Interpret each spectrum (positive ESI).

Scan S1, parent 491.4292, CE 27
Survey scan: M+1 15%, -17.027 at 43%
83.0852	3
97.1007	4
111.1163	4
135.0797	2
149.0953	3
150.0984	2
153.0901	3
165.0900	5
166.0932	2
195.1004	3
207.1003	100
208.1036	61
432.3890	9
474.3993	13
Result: Tentatively alpha-TOCHOPHERYL ACETATE, CC(=O)Oc1c(C)c(C)c2c(c1C)CCC(C)(CCCC(C)CCCC(C)CCCC(C)C)O2 or a related isomer (C31H52O3, [M+NH4]+). Class: Prenol lipids. The selected precursor is its M+1 isotope peak. Observed at 13.7 min.

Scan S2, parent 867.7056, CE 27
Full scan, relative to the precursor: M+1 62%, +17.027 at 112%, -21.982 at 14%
95.0851	2	C7H11+
319.2222	8
321.2374	2	C18H34NaO3+
551.4998	4
552.5035	6
570.4561	3
575.4996	4
576.5036	8
585.4457	4
587.4607	3
598.4891	3
611.4614	6	C37H64NaO5+
639.4918	6	C39H68NaO5+
867.6995	100	precursor
Result: Ion formula probably C53H96NaO7+. Observed at 13.8 min.

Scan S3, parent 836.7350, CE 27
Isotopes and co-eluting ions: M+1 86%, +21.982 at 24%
81.0695	17	C6H9+
95.0851	24	C7H11+
109.1007	19	C8H13+
123.1161	11	C9H15+
135.1162	14	C10H15+
239.2355	10	C16H31O+
243.2090	10	C18H27+
261.2196	18	C18H29O+
279.2300	21	C18H31O2+
523.4689	100	C33H63O4+
549.4854	10	C35H65O4+
551.4998	10	C35H67O4+
563.4634	61	C35H63O5+
591.4947	51	C37H67O5+
Result: Ion formula probably C51H98NO7+. Observed at 13.8 min.

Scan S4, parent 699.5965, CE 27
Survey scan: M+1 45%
83.0851	8	C6H11+
85.1008	16	C6H13+
89.0049	5	C3H5OS+
95.0849	4
97.1007	13	C7H13+
105.0000	100	C3H5O2S+
111.1164	9	C8H15+
123.0105	6	C3H7O3S+
125.1318	4	C9H17+
357.2802	4
429.3011	12	C24H45O4S+
454.3942	3
481.4224	4	C30H57O4+
482.4263	7
Result: Ion formula probably C42H83O5S+. Observed at 13.7 min.
Ranked candidates for C42H82O5S [M+H]+: octadecyl 3-(3-octadecoxy-3-oxopropyl)sulfinylpropanoate, CCCCCCCCCCCCCCCCCCOC(=O)CCS(=O)CCC(=O)OCCCCCCCCCCCCCCCCCC: 23%; CC(C)CCCCCCCCCCCCCCCOC(=O)CC[S+]([O-])CCC(=O)OCCCCCCCCCCCCCCCC(C)C (in silico): 3%; none of these: 74%

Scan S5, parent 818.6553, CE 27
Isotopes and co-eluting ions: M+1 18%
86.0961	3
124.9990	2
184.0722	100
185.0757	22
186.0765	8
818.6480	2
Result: [M+H]+ of PC 38:1, C46H90NO8P. The selected precursor is its M+2 isotope peak. Observed at 13.7 min.

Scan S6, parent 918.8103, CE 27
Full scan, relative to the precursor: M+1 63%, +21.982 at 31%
81.0695	12	C6H9+
95.0851	15	C7H11+
109.1006	11	C8H13+
339.2874	11	C21H39O3+
599.4993	9
601.5151	100	C39H69O4+
602.5176	20
603.5287	80	C39H71O4+
604.5283	11	C38H70NO4+
605.5346	10
618.5124	24
619.5176	32
620.5267	18	C38H70NO5+
621.5312	19
Result: Ion formula probably C57H108NO7+. Class: Glycerolipids. Observed at 13.8 min.

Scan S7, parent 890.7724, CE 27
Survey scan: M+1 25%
81.0696	28	C6H9+
95.0852	37	C7H11+
109.1007	24	C8H13+
123.1162	15	C9H15+
261.2198	19	C18H29O+
279.2304	26	C18H31O2+
575.5000	67	C37H67O4+
576.5038	62
577.5099	96
591.4946	39	C37H67O5+
592.4988	32
593.5062	57	C37H69O5+
616.4985	32
617.5074	100	C39H69O5+
Result: Ion formula probably C55H104NO7+. Observed at 13.8 min.

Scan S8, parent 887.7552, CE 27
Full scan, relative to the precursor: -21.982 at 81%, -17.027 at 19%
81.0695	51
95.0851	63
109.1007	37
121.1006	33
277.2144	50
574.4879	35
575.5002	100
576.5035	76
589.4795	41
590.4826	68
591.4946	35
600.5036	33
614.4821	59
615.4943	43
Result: Composition C55H100NO7+; not identified further. Class: Glycerolipids. The selected precursor is its M+1 isotope peak. Observed at 13.8 min.

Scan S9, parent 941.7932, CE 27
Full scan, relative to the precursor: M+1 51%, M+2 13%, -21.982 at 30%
81.0693	42	C6H9+
95.0848	52	C7H11+
121.1001	32	C9H13+
179.1415	53	C12H19O+
277.2142	45	C18H29O2+
337.2330	65
599.4973	46
600.5027	62
615.4988	31	C39H67O5+
630.5490	41
643.5269	71
644.5285	100
657.5026	56	C41H69O6+
659.5175	42	C41H71O6+
Result: Ion formula probably C58H105N2O7+. This ion alone may not settle the call. Observed at 13.7 min.

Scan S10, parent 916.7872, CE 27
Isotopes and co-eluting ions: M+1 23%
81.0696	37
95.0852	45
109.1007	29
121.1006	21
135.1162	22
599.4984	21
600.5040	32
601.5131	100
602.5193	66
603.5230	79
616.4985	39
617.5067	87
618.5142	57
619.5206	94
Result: Composition C57H104NO7+; not identified further. Class: Glycerolipids. The selected precursor is its M+2 isotope peak. Observed at 13.8 min.

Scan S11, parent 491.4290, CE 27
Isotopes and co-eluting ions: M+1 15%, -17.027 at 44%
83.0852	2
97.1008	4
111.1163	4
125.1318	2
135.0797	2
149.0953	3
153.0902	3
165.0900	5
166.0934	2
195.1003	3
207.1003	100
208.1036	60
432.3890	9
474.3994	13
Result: Tentatively alpha-TOCHOPHERYL ACETATE, CC(=O)Oc1c(C)c(C)c2c(c1C)CCC(C)(CCCC(C)CCCC(C)CCCC(C)C)O2 or a related isomer (C31H52O3, [M+NH4]+). Class: Prenol lipids. The selected precursor is its M+1 isotope peak. Observed at 13.9 min.

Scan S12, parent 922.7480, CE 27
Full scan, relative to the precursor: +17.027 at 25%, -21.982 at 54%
319.2224	3
320.2252	3
321.2394	4
322.2416	3
604.5307	1	C38H70NO4+
624.4984	1	C40H66NO4+
625.5051	1	C37H69O7+
626.5103	1
638.4797	2
639.4873	4	C39H68NaO5+
640.4935	7	C40H66NO5+
641.5011	6
642.5063	8
922.7440	100	precursor
Result: Ion formula probably C56H101NNaO7+. This ion alone may not settle the call. Observed at 13.8 min.

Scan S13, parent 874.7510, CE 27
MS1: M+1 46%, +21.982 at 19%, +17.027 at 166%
81.0695	24	C6H9+
95.0851	33	C7H11+
109.1007	25	C8H13+
121.1005	20	C9H13+
123.1161	16	C9H15+
135.1161	19	C10H15+
261.2196	22	C18H29O+
279.2301	27	C18H31O2+
339.2868	27	C21H39O3+
561.4843	100	C36H65O4+
575.4606	16	C36H63O5+
577.4777	36	C36H65O5+
615.4946	40	C39H67O5+
617.5100	40	C39H69O5+
Result: Ion formula probably C54H100NO7+. Observed at 13.8 min.

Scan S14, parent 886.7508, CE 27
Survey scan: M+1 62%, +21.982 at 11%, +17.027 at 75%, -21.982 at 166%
81.0696	32	C6H9+
95.0851	40	C7H11+
109.1007	25	C8H13+
121.1005	28	C9H13+
135.1161	26	C10H15+
277.2143	59	C18H29O2+
573.4843	43	C37H65O4+
575.5002	100	C37H67O4+
589.4789	89	C37H65O5+
599.5001	41	C39H67O4+
600.5042	24
601.5103	45
613.4789	67	C39H65O5+
818.6097	51
Result: Ion formula probably C55H100NO7+. Observed at 13.9 min.

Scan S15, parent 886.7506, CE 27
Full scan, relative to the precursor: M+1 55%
81.0695	34	C6H9+
95.0851	44	C7H11+
109.1007	26	C8H13+
121.1005	27	C9H13+
123.1162	22	C9H15+
135.1161	28	C10H15+
179.1420	28	C12H19O+
277.2145	72
573.4845	49
575.5001	100
589.4792	99
599.4996	40	C37H68NaO4+
601.5115	40
613.4791	76	C37H66NaO5+
Result: Ion formula probably C53H101NNaO7+. This ion alone may not settle the call. Observed at 13.7 min.

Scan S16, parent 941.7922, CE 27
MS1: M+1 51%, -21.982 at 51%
81.0693	36	C6H9+
95.0850	47	C7H11+
109.1005	30	C8H13+
121.1003	29	C9H13+
179.1417	27	C12H19O+
277.2141	44	C18H29O2+
600.5043	30
614.4833	32
615.4942	36
616.5001	38
628.5337	64
630.5483	40
643.5259	43
644.5280	100
Result: Ion formula probably C58H105N2O7+. This ion alone may not settle the call. Observed at 13.8 min.

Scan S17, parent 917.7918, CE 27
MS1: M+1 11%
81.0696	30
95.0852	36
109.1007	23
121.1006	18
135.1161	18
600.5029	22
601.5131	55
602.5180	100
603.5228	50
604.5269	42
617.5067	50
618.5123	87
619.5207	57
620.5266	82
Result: Ion formula probably C57H106NO7+. The selected precursor is its M+1 isotope peak. Observed at 13.8 min.

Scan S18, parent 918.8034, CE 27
81.0696	14	C6H9+
95.0851	19	C7H11+
102.0782	17
109.1007	13	C8H13+
319.2224	43	C20H31O3+
320.2258	18
600.5028	23
601.5140	100	C39H69O4+
602.5156	28
603.5278	61	C39H71O4+
619.5172	16
620.5217	14	C38H70NO5+
637.4767	37
638.4800	82
Result: Ion C57H108NO7+, likely [M+NH4]+ of C57H104O7; structure open. This scan alone may not settle the call. The spectrum may be mixed. Observed at 13.7 min.

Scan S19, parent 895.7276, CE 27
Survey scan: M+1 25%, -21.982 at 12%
95.0851	1	C7H11+
319.2223	7
320.2255	4
321.2391	3
576.5023	1
577.5089	1	C35H70NaO4+
598.4838	1
599.4912	1
613.4762	3
614.4793	2
615.4874	5	C37H68NaO5+
638.4803	3
639.4873	8	C39H68NaO5+
895.7247	100	precursor
Result: Ion formula probably C55H100NaO7+. Observed at 13.8 min.

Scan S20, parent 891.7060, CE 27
95.0851	15	C7H11+
261.2196	21
574.4877	17
575.4993	24
576.5031	52
577.5118	25
578.5177	40
593.5048	13	C35H70NaO5+
594.5102	16
599.4995	13
600.5033	28
617.5052	17
618.5106	28
891.6992	100	precursor
Result: Ion formula probably C55H96NaO7+. The spectrum may be mixed. Observed at 13.7 min.

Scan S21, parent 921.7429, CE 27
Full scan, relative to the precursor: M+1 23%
319.2224	5
320.2256	4
321.2392	3
322.2409	1
602.5182	1
603.5224	1
623.4907	1
625.5043	1	C37H69O7+
637.4761	1	C39H66NaO5+
638.4798	3
639.4877	7	C39H68NaO5+
640.4954	5
641.5009	8
921.7388	100	precursor
Result: Ion formula probably C57H102NaO7+. Class: Glycerolipids. This scan alone may not settle the call. Observed at 13.8 min.

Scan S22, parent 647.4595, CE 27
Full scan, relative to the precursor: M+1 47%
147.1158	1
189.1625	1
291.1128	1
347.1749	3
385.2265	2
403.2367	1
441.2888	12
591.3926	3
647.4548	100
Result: Neutral losses: C4H8 to 591.3926. Small ions: 147.1158 C11H15+. Candidate ion formulas, none certain: C42H64O3P+ (score 0.31, explains 100%). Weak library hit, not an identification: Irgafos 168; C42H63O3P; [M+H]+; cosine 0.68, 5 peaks. Observed at 13.7 min.

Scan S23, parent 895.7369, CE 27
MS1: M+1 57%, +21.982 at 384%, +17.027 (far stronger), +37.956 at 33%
179.1421	2	C12H19O+
277.2145	2
319.2225	5
320.2253	2
321.2395	2
577.5131	1
599.4973	1
601.5148	2
613.4759	5
614.4796	1
615.4911	5
638.4810	2
639.4901	8	C39H68NaO5+
895.7264	100	precursor
Result: Ion formula probably C55H100NaO7+. Observed at 13.7 min.

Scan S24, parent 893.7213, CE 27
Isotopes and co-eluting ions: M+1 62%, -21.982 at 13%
293.2072	1
317.2067	3
319.2223	11
321.2380	2
575.4993	2
576.5032	2
577.5122	1
578.5181	2
602.5188	1
611.4606	3
613.4764	8
637.4764	9	C39H66NaO5+
639.4916	1
893.7146	100	precursor
Result: Ion formula probably C55H98NaO7+. Observed at 13.7 min.

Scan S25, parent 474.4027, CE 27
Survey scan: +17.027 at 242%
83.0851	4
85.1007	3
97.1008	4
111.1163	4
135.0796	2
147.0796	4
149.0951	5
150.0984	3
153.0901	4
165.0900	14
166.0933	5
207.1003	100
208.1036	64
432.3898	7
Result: Tentatively alpha-TOCHOPHERYL ACETATE, CC(=O)Oc1c(C)c(C)c2c(c1C)CCC(C)(CCCC(C)CCCC(C)CCCC(C)C)O2 or a related isomer (C31H52O3, [M+H]+). Class: Prenol lipids. The selected precursor is its M+1 isotope peak. Observed at 13.8 min.

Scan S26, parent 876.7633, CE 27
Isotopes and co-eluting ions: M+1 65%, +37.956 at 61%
81.0695	19	C6H9+
95.0851	28	C7H11+
109.1007	21	C8H13+
121.1005	13	C9H13+
263.2357	18	C18H31O+
279.2302	15	C18H31O2+
299.2560	15	C18H35O3+
561.4843	100	C36H65O4+
563.4993	57	C36H67O4+
577.4766	30	C36H65O5+
579.4941	44	C36H67O5+
599.5001	20
603.4903	15	C38H67O5+
617.5100	74	C39H69O5+
Result: Ion formula probably C54H102NO7+. Observed at 13.8 min.

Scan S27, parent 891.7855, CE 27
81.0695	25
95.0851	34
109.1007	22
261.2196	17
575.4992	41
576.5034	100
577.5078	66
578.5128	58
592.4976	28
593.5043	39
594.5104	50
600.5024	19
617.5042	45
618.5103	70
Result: Composition C55H104NO7+; not identified further. Class: Glycerolipids. The selected precursor is its M+1 isotope peak. Observed at 13.7 min.

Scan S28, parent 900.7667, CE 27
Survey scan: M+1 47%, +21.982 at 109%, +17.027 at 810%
81.0695	37	C6H9+
95.0852	36	C7H11+
109.1006	28	C8H13+
121.1005	25	C9H13+
123.1163	21	C9H15+
135.1160	25	C10H15+
261.2200	27	C18H29O+
277.2144	37	C18H29O2+
279.2301	23	C18H31O2+
587.4995	100	C38H67O4+
589.5151	40	C38H69O4+
599.5001	23	C39H67O4+
603.4932	87	C38H67O5+
615.4945	61	C39H67O5+
Result: Ion formula probably C56H102NO7+. Class: Glycerolipids. Observed at 13.8 min.

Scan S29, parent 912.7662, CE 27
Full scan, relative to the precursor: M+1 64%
81.0695	22	C6H9+
95.0851	27	C7H11+
109.1007	18	C8H13+
121.1005	12	C9H13+
135.1161	13	C10H15+
147.1160	12	C11H15+
261.2196	15
263.2352	13
277.2144	12
279.2301	22
599.4999	82
601.5155	17
613.4791	11	C37H66NaO5+
615.4948	100
Result: Ion formula probably C55H103NNaO7+. This ion alone may not settle the call. Observed at 13.8 min.

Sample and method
Organism: Helicoverpa armigera
Mass spectrometer: Thermo Fusion Tribrid Orbitrap
Time: mid response (12-24 h)
Material: whole larvae
Method: positive mode
Treatment: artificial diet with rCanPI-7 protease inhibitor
Medium: artificial diet
Sample metadata: sample source: Mid
Study: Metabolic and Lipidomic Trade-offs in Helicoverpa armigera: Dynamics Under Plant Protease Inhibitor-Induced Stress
